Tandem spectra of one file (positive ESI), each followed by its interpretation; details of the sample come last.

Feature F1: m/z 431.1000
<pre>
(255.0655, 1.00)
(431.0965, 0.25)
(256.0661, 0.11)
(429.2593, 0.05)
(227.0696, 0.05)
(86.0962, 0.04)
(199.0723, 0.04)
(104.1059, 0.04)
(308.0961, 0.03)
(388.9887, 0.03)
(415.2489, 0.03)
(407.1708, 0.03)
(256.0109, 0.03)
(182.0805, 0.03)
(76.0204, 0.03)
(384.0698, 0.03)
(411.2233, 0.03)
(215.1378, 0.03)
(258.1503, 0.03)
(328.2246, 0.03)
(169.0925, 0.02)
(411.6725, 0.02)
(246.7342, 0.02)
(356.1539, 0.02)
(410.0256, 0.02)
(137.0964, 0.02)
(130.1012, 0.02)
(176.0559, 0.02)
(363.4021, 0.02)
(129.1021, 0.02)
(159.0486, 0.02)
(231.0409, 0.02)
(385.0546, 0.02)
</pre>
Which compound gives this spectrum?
Best ion formula, uncertain: C21H19O10+. This scan alone may not settle the call. Estimated probability 0.67. Observed at 4.1 min.
Assigned peaks: 431.0965 C21H19O10+ precursor; 255.0655 C15H11O4+; 227.0696 C14H11O3+

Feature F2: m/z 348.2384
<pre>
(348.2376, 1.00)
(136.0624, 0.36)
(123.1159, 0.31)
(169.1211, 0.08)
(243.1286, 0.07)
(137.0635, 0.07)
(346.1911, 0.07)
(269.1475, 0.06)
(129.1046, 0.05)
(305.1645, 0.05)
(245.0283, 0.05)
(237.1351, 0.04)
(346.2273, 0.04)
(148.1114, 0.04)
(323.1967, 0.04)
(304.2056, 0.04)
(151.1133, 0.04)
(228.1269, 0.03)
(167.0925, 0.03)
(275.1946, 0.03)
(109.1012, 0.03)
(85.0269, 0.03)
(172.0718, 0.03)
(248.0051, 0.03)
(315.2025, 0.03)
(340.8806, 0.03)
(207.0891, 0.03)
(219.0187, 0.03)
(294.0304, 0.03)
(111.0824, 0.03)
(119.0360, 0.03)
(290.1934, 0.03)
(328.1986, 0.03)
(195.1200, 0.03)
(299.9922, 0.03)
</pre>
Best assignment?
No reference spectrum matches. No confident formula. Fragments with one fitting formula: 148.1114 C10H14N+, 123.1159 C9H15+, 109.1012 C8H13+. Observed at 3.8 min.

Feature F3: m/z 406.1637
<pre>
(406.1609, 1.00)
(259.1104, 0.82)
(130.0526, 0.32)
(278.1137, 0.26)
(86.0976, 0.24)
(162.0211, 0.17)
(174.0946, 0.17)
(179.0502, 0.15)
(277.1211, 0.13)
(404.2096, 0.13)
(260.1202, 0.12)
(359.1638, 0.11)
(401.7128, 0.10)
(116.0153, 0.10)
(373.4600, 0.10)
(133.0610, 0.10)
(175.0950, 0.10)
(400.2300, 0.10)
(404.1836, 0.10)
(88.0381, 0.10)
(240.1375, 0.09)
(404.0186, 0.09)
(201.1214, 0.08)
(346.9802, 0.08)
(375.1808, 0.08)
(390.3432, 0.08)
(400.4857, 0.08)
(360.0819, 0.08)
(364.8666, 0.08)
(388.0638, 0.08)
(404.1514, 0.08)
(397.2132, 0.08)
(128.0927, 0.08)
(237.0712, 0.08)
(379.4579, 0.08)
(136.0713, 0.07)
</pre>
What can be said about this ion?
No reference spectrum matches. No confident formula. Mass differences fit C5H7NO3 to 277.1211. Fragments with one fitting formula: 88.0381 C3H6NO2+. Observed at 3.9 min.

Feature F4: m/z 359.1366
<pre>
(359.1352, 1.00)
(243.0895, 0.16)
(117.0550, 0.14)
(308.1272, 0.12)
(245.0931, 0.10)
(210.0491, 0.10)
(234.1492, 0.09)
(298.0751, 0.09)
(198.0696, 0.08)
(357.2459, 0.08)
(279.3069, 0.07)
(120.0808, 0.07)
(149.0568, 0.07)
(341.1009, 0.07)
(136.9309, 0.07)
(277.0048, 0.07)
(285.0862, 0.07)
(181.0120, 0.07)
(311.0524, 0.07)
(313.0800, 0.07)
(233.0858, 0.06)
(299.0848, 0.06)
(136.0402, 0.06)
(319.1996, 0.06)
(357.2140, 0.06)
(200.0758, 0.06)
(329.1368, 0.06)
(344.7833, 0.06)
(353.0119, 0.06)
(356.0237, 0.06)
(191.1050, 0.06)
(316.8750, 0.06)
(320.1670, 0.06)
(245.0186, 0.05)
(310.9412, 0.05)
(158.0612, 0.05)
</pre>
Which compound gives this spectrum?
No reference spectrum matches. No confident formula. Fragments with one fitting formula: 120.0808 C8H10N+, 117.0550 C5H9O3+. Often a marker: 120.0808 (phenylalanine immonium); isomers are possible. Observed at 4.4 min.

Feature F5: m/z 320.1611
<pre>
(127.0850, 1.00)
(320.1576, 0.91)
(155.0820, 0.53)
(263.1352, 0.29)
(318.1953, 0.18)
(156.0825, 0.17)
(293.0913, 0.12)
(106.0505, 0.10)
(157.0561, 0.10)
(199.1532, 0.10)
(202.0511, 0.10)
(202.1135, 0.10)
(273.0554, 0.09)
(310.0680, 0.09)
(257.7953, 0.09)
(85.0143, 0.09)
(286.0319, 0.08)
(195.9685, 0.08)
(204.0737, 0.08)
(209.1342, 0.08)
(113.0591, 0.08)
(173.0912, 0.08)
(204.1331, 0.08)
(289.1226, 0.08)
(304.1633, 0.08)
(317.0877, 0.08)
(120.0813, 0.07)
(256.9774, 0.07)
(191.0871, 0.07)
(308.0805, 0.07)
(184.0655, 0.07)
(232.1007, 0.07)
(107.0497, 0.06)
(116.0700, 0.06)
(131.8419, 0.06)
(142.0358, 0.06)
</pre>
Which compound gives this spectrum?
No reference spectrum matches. No confident formula. Fragments with one fitting formula: 120.0813 C8H10N+, 116.0700 C5H10NO2+, 107.0497 C7H7O+. Observed at 3.9 min.

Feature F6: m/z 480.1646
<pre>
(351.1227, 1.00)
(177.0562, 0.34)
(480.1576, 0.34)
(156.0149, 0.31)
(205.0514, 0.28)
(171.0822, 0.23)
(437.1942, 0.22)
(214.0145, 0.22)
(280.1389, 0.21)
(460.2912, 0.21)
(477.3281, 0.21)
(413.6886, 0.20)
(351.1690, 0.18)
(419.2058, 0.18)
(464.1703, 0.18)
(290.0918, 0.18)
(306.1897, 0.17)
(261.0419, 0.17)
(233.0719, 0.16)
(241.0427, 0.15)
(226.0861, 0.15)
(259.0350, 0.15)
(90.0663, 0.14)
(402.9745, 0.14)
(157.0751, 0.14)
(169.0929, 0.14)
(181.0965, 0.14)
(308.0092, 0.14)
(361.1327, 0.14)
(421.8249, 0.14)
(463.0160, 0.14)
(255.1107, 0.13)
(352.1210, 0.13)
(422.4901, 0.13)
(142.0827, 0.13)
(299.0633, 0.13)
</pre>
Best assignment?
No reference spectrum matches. No confident formula. Mass differences fit C5H7NO3 to 351.1227. Fragments with one fitting formula: 157.0751 C10H9N2+. Observed at 4.2 min.

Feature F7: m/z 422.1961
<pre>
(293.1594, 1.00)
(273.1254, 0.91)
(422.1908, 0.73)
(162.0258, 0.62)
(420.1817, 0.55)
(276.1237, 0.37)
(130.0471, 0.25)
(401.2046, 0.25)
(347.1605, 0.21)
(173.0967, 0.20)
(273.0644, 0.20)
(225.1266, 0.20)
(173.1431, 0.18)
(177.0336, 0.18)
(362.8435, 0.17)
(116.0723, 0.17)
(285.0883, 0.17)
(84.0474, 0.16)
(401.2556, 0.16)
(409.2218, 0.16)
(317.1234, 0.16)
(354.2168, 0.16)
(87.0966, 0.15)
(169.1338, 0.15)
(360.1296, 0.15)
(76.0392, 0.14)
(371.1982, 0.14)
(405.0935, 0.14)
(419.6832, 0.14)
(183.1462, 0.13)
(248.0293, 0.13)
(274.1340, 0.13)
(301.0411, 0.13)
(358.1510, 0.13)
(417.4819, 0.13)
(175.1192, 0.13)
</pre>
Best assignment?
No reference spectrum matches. No confident formula. Fragments with one fitting formula: 169.1338 C9H17N2O+, 76.0392 C2H6NO2+. Observed at 4.2 min.

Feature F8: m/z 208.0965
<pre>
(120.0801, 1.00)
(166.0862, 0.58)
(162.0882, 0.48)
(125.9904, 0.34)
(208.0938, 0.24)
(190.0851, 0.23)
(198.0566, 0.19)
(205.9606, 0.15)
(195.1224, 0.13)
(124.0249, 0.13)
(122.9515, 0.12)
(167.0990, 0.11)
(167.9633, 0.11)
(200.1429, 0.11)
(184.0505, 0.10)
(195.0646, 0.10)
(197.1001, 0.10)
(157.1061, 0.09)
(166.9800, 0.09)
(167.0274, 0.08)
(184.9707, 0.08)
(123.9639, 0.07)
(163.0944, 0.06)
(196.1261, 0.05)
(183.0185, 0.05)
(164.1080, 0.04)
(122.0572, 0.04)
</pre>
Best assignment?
C11H14NO3+; most likely C11H13NO3 as [M+H]+. No structure assigned. Observed at 4.3 min.

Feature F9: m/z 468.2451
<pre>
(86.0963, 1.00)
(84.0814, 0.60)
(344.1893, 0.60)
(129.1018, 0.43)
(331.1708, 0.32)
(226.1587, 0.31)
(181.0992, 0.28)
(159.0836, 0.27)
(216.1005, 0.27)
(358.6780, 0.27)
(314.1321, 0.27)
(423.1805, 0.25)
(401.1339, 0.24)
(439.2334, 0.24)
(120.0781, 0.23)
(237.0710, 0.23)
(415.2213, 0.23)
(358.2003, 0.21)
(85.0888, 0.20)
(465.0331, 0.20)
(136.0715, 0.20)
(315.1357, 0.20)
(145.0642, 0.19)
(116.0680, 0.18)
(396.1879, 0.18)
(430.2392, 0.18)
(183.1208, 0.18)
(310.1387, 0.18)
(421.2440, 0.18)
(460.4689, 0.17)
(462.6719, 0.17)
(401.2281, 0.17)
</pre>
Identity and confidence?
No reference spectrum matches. No confident formula. Fragments with one fitting formula: 86.0963 C5H12N+, 84.0814 C5H10N+. Often a marker: 86.0963 (leucine or isoleucine immonium), 84.0814 (lysine or pipecolate immonium); isomers are possible. Observed at 4.1 min.

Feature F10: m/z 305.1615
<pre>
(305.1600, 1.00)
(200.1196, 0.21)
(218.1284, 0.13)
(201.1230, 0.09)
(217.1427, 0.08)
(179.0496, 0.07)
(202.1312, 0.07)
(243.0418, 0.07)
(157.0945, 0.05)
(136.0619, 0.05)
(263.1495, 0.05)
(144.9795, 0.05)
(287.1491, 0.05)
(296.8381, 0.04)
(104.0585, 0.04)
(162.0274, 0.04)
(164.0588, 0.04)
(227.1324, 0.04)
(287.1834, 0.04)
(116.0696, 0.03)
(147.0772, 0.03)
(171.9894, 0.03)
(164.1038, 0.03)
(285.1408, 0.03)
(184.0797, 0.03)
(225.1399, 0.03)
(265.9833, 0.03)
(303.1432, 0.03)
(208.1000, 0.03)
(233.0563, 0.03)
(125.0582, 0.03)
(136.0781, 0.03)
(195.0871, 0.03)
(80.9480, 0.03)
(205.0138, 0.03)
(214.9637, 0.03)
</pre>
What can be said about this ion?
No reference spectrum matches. Tentative formulas, best first: C15H21N4O3+, score 0.10. Mass differences fit H2O to 287.1491, C2H2O to 263.1495. Fragments with one fitting formula: 116.0696 C5H10NO2+. Observed at 3.8 min.

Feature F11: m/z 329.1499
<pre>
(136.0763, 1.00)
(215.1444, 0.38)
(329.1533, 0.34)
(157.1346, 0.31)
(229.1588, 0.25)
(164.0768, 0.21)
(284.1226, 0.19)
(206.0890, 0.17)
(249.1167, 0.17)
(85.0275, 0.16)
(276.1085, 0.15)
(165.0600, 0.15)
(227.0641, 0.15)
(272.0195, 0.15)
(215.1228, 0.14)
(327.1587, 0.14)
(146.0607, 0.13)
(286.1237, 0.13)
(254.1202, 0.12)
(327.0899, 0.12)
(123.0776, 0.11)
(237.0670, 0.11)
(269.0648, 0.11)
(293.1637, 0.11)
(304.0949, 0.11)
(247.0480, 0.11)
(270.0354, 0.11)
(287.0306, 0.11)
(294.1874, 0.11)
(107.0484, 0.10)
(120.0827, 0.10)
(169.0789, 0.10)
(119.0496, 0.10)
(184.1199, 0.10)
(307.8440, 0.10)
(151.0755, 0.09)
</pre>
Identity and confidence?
Best ion formula, uncertain: C18H21N2O4+. Observed at 3.9 min.

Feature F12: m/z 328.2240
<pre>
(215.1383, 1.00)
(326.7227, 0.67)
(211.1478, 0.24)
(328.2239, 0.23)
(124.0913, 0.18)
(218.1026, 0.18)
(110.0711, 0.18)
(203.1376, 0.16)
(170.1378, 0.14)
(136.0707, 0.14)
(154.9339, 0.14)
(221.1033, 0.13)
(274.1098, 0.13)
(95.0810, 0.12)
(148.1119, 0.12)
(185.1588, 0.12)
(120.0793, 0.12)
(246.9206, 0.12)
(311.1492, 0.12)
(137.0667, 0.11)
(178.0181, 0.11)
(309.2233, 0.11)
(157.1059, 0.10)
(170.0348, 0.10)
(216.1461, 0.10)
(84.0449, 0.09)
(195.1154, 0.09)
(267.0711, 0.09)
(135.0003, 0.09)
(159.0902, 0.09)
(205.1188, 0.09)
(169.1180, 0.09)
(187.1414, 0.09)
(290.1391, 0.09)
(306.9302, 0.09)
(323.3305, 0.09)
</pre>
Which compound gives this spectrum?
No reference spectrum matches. No confident formula. Fragments with one fitting formula: 148.1119 C10H14N+, 84.0449 C4H6NO+. Observed at 4.0 min.

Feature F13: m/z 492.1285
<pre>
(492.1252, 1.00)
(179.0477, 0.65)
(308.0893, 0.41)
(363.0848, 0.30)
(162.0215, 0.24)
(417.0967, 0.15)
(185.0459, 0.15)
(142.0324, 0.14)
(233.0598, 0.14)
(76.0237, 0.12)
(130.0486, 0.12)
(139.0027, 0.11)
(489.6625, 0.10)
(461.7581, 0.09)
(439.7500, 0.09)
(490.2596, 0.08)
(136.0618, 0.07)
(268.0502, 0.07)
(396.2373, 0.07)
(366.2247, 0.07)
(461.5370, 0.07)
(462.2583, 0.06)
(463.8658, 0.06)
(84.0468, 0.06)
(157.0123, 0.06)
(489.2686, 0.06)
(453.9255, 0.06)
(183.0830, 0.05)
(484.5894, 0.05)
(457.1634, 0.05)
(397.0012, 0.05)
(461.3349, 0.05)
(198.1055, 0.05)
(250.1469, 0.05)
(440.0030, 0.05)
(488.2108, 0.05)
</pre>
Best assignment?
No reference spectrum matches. No confident formula. Mass differences fit C2H5NO2 to 417.0967, C5H7NO3 to 363.0848. Observed at 3.8 min.

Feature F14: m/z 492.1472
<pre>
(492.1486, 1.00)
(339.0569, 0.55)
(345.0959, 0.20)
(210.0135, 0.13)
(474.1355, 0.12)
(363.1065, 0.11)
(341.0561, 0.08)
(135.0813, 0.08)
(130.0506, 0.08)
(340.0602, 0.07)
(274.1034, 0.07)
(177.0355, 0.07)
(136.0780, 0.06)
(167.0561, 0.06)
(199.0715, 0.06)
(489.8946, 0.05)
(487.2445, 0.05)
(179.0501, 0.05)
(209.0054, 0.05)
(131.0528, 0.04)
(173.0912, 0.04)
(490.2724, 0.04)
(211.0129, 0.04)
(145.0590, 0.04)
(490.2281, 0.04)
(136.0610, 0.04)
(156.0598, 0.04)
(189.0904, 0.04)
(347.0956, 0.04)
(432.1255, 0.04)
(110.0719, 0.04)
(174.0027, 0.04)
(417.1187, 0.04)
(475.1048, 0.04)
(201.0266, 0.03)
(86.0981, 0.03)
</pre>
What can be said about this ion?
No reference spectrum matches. No confident formula. Mass differences fit H2O to 474.1355, C5H7NO3 to 363.1065. Observed at 4.0 min.

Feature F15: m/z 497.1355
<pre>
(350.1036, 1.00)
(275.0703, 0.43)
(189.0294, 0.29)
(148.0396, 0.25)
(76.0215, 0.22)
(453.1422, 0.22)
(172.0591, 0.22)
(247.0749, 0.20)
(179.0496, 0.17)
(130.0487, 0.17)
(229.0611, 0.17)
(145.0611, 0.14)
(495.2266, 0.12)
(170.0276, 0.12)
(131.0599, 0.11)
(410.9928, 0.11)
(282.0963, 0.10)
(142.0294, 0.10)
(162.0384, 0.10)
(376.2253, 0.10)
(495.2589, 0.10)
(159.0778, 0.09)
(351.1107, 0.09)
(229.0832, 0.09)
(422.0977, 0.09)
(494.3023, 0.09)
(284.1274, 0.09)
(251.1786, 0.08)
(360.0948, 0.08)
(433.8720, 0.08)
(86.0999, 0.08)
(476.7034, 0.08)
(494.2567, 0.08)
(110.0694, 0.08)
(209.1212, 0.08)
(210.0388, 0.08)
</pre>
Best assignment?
C20H25N4O9S+; most likely C20H24N4O9S as [M+H]+. No structure assigned. Likely class: Carboxylic acids and derivatives. Estimated probability 0.75. Observed at 4.1 min.
Assigned peaks: 453.1422 C19H25N4O7S+ loss of CO2; 422.0977 C18H20N3O7S+ loss of C2H5NO2; 350.1036 C17H20NO5S+; 282.0963 C13H16NO6+; 229.0832 C6H17N2O5S+; 229.0611 C12H9N2O3+; 210.0388 C9H8NO5+; 179.0496 C13H7O+; 172.0591 C7H10NO4+; 162.0384 C5H8NO5+; 148.0396 C8H6NO2+; 145.0611 C5H9N2O3+; 142.0294 C4H6N4S+•; 131.0599 C8H7N2+; 130.0487 C5H8NO3+; 76.0215 C2H6NS+

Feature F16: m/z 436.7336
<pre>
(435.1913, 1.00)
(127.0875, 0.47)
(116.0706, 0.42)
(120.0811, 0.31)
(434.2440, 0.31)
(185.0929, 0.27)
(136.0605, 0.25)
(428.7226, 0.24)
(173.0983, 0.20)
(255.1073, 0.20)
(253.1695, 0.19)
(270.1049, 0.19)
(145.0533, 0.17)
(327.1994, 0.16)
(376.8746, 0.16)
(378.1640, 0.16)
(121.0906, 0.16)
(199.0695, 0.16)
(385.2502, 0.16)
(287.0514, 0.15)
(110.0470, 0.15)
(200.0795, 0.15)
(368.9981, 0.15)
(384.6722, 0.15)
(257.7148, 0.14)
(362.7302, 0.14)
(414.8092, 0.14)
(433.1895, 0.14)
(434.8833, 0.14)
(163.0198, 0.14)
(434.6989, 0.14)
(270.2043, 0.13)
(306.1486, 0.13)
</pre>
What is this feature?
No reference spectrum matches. No confident formula. Mass differences fit C2H2O3 to 362.7302. Fragments with one fitting formula: 120.0811 C8H10N+, 116.0706 C5H10NO2+. Often a marker: 120.0811 (phenylalanine immonium); isomers are possible. Observed at 3.9 min.

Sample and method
Source: Mus musculus
Acquired on: maXis
Health: autism spectrum disorder model
Study: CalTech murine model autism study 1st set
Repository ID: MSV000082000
